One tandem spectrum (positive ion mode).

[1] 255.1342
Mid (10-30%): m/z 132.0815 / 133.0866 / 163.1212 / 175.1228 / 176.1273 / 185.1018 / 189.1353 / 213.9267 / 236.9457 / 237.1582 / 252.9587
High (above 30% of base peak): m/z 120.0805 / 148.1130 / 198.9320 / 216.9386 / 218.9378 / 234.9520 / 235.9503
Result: Ion formula probably C12H19N2O4+. A better scan would help confirm this. Much of the strong signal is not assigned to this ion. RT 48 s.

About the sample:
Sample origin: Mus musculus
MS platform: maXis
Study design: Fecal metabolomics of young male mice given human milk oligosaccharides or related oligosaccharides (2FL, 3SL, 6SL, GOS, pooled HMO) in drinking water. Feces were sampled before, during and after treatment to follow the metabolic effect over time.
Material: feces
Time: day of treatment: d5
Treatment stage: Treatment
Method: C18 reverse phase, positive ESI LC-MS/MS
Treatment: HMO in drinking water
Tags: Metabolomics
